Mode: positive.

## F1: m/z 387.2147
{73.0650, 0.026}
{83.0859, 0.034}
{89.0597, 1.000} [C4H9O2+]
{90.0631, 0.042}
{98.9843, 0.200} [H4O4P+]
{101.0958, 0.190} [C6H13O+ from *CCOCCCC]
{124.9997, 0.149} [C2H6O4P+]
{145.1222, 0.432} [C8H17O2+ from *CCOCCOCCCC]
{146.1257, 0.034}
{169.0261, 0.045} [C4H10O5P+]
{187.0362, 0.186} [C4H12O6P+]
{243.0991, 0.251} [C8H20O6P+ from *OP(=O)(O)OCCOCCOCCCC]
{387.2151, 0.026} [precursor]
ID: Likely bis[2-(2-butoxyethoxy)ethyl] hydrogen phosphate, CCCCOCCOCCOP(=O)(O)OCCOCCOCCCC (C16H35O8P, [M+H]+). Class: Organic phosphoric acids and derivatives. Estimated probability 0.70. Retention 4.4 min.
Possible structures for C16H35O8P [M+H]+ (probability): 70% bis[2-(2-butoxyethoxy)ethyl] hydrogen phosphate, CCCCOCCOCCOP(=O)(O)OCCOCCOCCCC | 30% none of these

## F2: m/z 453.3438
{96.0814, 0.129} [C6H10N+]
{112.0746, 0.048} [C6H10NO+]
{113.1079, 0.149} [C6H13N2+]
{114.0912, 1.000} [C6H12NO+]
{115.0938, 0.054}
{209.1646, 0.294} [C12H21N2O+]
{226.1902, 0.253} [C12H24N3O+]
{227.1756, 0.167} [C12H23N2O2+]
{228.1583, 0.411} [C12H22NO3+]
{229.1597, 0.050}
{245.1884, 0.048}
{321.2645, 0.048} [C18H33N4O+ (C6H12O3 lost)]
{322.2501, 0.315} [C20H34O3+•]
{323.2263, 0.057}
{339.2715, 0.083}
{340.2563, 0.061}
{341.2436, 0.185} [C18H33N2O4+ (C6H12N2 lost)]
{387.7950, 0.054}
{435.3319, 0.150} [C24H43N4O3+ (H2O lost)]
{436.3118, 0.058}
{444.3412, 0.079}
{444.8409, 0.107}
{445.3508, 0.050}
{453.3437, 0.184} [precursor]
ID: [M+H]+ of C24H44N4O4; best candidate, uncertain: O=C1CCCCCNC(=O)CCCCCNC(=O)CCCCCNC(=O)CCCCCN1. Estimated probability 0.55. Retention 4.1 min.
Possible structures for C24H44N4O4 [M+H]+ (probability): 55% O=C1CCCCCNC(=O)CCCCCNC(=O)CCCCCNC(=O)CCCCCN1 | 45% none of these

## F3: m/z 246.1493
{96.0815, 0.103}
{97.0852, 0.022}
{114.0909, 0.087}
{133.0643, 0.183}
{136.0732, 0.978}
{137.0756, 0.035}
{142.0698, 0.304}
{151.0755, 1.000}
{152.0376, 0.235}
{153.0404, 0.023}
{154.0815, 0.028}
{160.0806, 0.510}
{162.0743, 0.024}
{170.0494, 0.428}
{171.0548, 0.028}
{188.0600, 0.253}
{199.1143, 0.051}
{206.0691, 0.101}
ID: No annotation. Retention 1.3 min.

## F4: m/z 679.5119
{100.1120, 0.027} [C6H14N+]
{182.1555, 0.016}
{209.1649, 0.115} [C12H21N2O+]
{210.1487, 0.115} [C12H20NO2+]
{211.1533, 0.014}
{226.1905, 0.016} [C12H24N3O+]
{227.1799, 0.012} [C17H23+]
{228.1594, 0.023} [C12H22NO3+]
{309.2526, 0.029} [C18H33N2O2+]
{326.2819, 0.046}
{327.2795, 0.016} [C22H35N2+]
{335.2478, 0.010} [C23H31N2+]
{336.2281, 0.059} [C18H30N3O3+]
{337.2137, 0.028} [C19H25N6+]
{343.3080, 0.012}
{435.3327, 0.050} [C24H43N4O3+]
{436.3202, 0.028}
{452.3607, 0.021}
{453.3509, 0.031}
{454.3371, 0.011} [C23H44N5O4+]
{552.4502, 0.045}
{553.4554, 0.020}
{562.3973, 0.016}
{563.3939, 0.012}
{661.5002, 0.173} [C36H65N6O5+ (H2O lost)]
{662.5045, 0.067}
{663.5059, 0.016}
{679.5115, 1.000} [precursor]
ID: [M+H]+ of C36H66N6O6; best candidate, uncertain: O=C1CCCCC(=O)NCCCCCCNC(=O)CCCCC(=O)NCCCCCCNC(=O)CCCCC(=O)NCCCCCCN1. Estimated probability 0.60. Retention 4.0 min.
Possible structures for C36H66N6O6 [M+H]+ (probability): 60% O=C1CCCCC(=O)NCCCCCCNC(=O)CCCCC(=O)NCCCCCCNC(=O)CCCCC(=O)NCCCCCCN1 | 40% none of these

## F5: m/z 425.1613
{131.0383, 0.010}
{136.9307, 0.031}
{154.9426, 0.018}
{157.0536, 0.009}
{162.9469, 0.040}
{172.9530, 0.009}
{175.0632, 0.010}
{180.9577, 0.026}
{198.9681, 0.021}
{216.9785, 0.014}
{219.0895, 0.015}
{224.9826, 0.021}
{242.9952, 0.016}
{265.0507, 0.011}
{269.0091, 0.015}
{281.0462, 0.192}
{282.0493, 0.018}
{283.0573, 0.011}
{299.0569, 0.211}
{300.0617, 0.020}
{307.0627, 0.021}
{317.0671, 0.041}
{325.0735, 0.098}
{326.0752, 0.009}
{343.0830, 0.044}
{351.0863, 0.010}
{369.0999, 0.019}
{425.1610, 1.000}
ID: Reads as metal adduct ion. Estimated probability 0.51. Retention 4.5 min.

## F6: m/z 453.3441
{114.0907, 0.044} [C6H12NO+]
{209.1651, 0.117} [C12H21N2O+]
{210.1692, 0.037}
{227.1756, 1.000} [C12H23N2O2+]
{228.1785, 0.169}
ID: Tentative composition C24H45N4O4+. Estimated probability 0.74. Retention 1.4 min.

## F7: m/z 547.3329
{87.0437, 0.104} [C4H7O2+]
{89.0597, 0.884} [C4H9O2+ from *CCOCCO]
{117.0910, 0.028}
{131.0714, 0.024}
{133.0857, 1.000} [C6H13O3+ from *CCOCCOCCO]
{134.0896, 0.059}
{175.0981, 0.036}
{177.1116, 0.277} [C8H17O4+ from *CCOCCOCCOCCO]
{178.1192, 0.024}
{221.1360, 0.038}
{243.0606, 0.024}
{265.1677, 0.022}
ID: Likely dodecaethylene glycol, OCCOCCOCCOCCOCCOCCOCCOCCOCCOCCOCCOCCO (C24H50O13, [M+H]+). Class: Organooxygen compounds. Estimated probability 0.83. Retention 3.4 min.
Possible structures for C24H50O13 [M+H]+ (probability): 83% dodecaethylene glycol, OCCOCCOCCOCCOCCOCCOCCOCCOCCOCCOCCOCCO | 17% none of these

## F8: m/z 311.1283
{141.0223, 0.087}
{148.0062, 0.074}
{179.0474, 0.059}
{181.0638, 0.053} [C13H9O+ (C6H10O3 lost)]
{197.0597, 0.041} [C13H9O2+ (C6H10O2 lost)]
{199.0772, 0.062}
{202.0453, 0.037}
{217.0885, 0.041}
{227.0666, 0.036}
{235.0964, 0.055} [C13H15O4+ (C6H4 lost)]
{247.1126, 0.038}
{249.1576, 0.288}
{263.1093, 0.034}
{265.1228, 1.000} [C18H17O2+ (CH2O2 lost)]
{266.1275, 0.101}
{283.1329, 0.838} [C18H19O3+ (CO lost)]
{284.1341, 0.099}
{301.1436, 0.741}
{302.1475, 0.099}
{311.1256, 0.222} [precursor]
ID: Tentative composition C19H19O4+. Estimated probability 0.88. Retention 1.9 min.

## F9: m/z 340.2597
{96.0807, 0.033}
{114.0918, 0.093} [C6H12NO+]
{209.1648, 0.198} [C12H21N2O+ (C6H13NO2 lost)]
{210.1666, 0.021}
{227.1758, 1.000} [C12H23N2O2+ (C6H11NO lost)]
{228.1780, 0.108}
{229.1808, 0.025}
ID: Tentative composition C18H34N3O3+. Estimated probability 0.66. Retention 1.4 min.
Possible structures for C18H33N3O3 [M+H]+ (probability): 45% O=C1CCCCCNC(=O)CCCCCNC(=O)CCCCCN1 | 55% none of these

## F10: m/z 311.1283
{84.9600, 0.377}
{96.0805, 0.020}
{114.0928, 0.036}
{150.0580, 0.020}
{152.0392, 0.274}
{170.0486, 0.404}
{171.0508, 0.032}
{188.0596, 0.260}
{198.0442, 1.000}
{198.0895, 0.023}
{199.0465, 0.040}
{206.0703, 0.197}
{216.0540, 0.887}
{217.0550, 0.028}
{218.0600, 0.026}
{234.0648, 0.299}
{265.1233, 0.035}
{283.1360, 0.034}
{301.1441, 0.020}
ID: Likely calcium adduct ion: CaC13H23N2O4+. Estimated probability 0.59. Retention 1.3 min.

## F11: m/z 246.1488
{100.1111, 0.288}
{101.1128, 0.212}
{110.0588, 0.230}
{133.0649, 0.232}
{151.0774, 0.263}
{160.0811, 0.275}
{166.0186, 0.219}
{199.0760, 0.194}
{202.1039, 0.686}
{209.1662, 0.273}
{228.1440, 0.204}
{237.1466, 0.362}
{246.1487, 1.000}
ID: Tentative composition C15H20NO2+. This scan alone may not settle the call. Much of the strong signal is not assigned to this ion. Retention 1.9 min.

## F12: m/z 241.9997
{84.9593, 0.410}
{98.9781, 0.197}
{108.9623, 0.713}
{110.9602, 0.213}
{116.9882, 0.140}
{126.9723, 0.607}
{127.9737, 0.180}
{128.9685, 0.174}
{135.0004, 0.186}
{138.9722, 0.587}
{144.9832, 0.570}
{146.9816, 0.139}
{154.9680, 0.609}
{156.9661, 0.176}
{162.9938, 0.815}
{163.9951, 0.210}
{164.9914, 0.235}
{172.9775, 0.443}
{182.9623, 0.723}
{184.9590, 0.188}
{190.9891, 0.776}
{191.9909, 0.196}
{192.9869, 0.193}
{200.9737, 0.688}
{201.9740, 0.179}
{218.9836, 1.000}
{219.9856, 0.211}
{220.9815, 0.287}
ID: Reads as inorganic or metal-containing ion. Estimated probability 0.80. Retention 0.2 min.

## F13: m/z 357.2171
{69.0722, 0.059}
{96.0802, 0.030} [C6H10N+]
{100.1123, 0.162} [C6H14N+]
{111.0437, 0.028} [C6H7O2+]
{114.0912, 0.663} [C6H12NO+]
{116.0961, 0.030}
{126.0911, 0.073} [C7H12NO+]
{130.0641, 0.173} [C9H8N+]
{132.1023, 0.033} [C6H14NO2+]
{182.1541, 0.139} [C11H20NO+ (C10H9NO2 lost)]
{196.1695, 0.128} [C12H22NO+ (C9H7NO2 lost)]
{210.1462, 0.045}
{213.1965, 0.157}
{214.1982, 0.068}
{227.1891, 0.028}
{228.1598, 0.196} [C12H22NO3+ (C9H7N lost)]
{229.1694, 0.046} [C15H21N2+ (C6H8O3 lost)]
{322.2499, 0.140}
{323.2562, 0.057}
{340.2596, 0.314}
{357.2179, 1.000} [precursor]
ID: Tentative composition C21H29N2O3+. Estimated probability 0.51. Retention 3.2 min.

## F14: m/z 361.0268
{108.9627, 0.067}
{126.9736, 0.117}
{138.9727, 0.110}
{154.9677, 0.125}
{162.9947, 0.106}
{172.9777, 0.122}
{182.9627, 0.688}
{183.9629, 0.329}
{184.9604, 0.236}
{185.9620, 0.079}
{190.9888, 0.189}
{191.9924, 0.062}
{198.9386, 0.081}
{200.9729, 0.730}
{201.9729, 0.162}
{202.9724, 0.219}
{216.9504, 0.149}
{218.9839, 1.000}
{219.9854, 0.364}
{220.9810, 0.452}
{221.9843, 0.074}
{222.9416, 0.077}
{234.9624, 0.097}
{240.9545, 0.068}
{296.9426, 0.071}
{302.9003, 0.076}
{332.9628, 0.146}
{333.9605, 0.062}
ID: Reads as inorganic or metal-containing ion. Estimated probability 0.80. Retention 0.2 min.

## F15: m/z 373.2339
{83.0861, 0.035}
{100.0753, 0.033}
{100.1118, 0.171} [C6H14N+]
{101.1163, 0.027}
{111.0439, 0.087} [C6H7O2+]
{126.0915, 0.032}
{128.0721, 0.112}
{140.0691, 0.051}
{182.1537, 0.797} [C11H20NO+ (C7H13NO5 lost)]
{183.1555, 0.104}
{192.1372, 0.024}
{209.1675, 0.029}
{210.1493, 1.000} [C12H20NO2+ (C6H13NO4 lost)]
{211.1522, 0.078}
{227.1755, 0.031}
{228.1580, 0.114}
{229.1641, 0.023}
{245.1858, 0.089} [C12H25N2O3+ from *NCCCCCCNC(=O)CCCCC(=O)O]
{309.2154, 0.030}
{337.2115, 0.023}
{355.2228, 0.024}
ID: Likely O=C(O)CCCCC(=O)NCCCCCCNC(=O)CCCCC(=O)O (C18H32N2O6, [M+H]+). Estimated probability 0.78. Retention 3.4 min.
Possible structures for C18H32N2O6 [M+H]+ (probability): 78% O=C(O)CCCCC(=O)NCCCCCCNC(=O)CCCCC(=O)O | 22% none of these

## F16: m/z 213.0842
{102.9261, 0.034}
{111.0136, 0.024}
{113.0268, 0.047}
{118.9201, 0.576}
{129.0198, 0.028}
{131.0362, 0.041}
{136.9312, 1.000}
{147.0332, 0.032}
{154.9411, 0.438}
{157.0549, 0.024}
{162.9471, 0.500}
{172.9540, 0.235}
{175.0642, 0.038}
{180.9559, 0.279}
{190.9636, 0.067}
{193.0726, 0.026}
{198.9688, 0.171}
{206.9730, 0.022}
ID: Reads as inorganic or metal-containing ion. Estimated probability 0.80. Retention 4.5 min.

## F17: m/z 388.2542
{87.0444, 0.040}
{89.0600, 0.981} [C4H9O2+ from *CCOCCO]
{90.0624, 0.046}
{133.0858, 1.000} [C6H13O3+ from *CCOCCOCCO]
{134.0897, 0.073}
{177.1120, 0.334} [C8H17O4+ from *CCOCCOCCOCCO]
{178.1141, 0.021}
{205.0913, 0.043}
{221.1383, 0.039}
{239.1502, 0.022}
{283.1746, 0.033}
{322.2477, 0.027}
{323.2531, 0.021}
{327.1989, 0.036}
{340.2600, 0.021}
{371.2288, 0.104}
ID: Likely Octaethylene glycol, OCCOCCOCCOCCOCCOCCOCCOCCO (C16H34O9, [M+NH4]+). Class: Organooxygen compounds. Estimated probability 0.89. Retention 3.0 min.
Possible structures for C16H34O9 [M+NH4]+ (probability): 89% Octaethylene glycol, OCCOCCOCCOCCOCCOCCOCCOCCO | 11% none of these

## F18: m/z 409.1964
{89.0600, 0.028}
{120.9660, 0.021}
{146.9814, 0.164} [C2H5NaO4P+]
{185.1147, 1.000} [C8H18NaO3+]
{186.1184, 0.083}
{191.0076, 0.128} [C4H9NaO5P+]
{247.0706, 0.185} [C8H17NaO5P+ (C8H18O3 lost)]
{265.0810, 0.825} [C8H19NaO6P+ (C8H16O2 lost)]
{266.0852, 0.077}
{291.0972, 0.033}
{321.1436, 0.106} [C12H27NaO6P+ (C4H8O2 lost)]
{409.1959, 0.874} [precursor]
ID: [M+Na]+ of C16H35O8P; best candidate, uncertain: bis[2-(2-butoxyethoxy)ethyl] hydrogen phosphate, CCCCOCCOCCOP(=O)(O)OCCOCCOCCCC. Class: Organic phosphoric acids and derivatives. Estimated probability 0.69. Retention 4.5 min.
Possible structures for C16H35O8P [M+Na]+ (probability): 69% bis[2-(2-butoxyethoxy)ethyl] hydrogen phosphate, CCCCOCCOCCOP(=O)(O)OCCOCCOCCCC | 31% none of these

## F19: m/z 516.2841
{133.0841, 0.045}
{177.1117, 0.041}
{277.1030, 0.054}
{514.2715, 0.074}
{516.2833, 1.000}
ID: Tentative composition C22H46NO10S+. This scan alone may not settle the call. Retention 4.0 min.

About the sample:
Source given for the study: Marine Sediment
Instrument: impact
Run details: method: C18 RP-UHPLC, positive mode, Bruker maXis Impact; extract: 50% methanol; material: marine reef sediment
Title: SEED Sediment Samples Dec 2018
Keywords: Marine Sediment, Reef, Soil
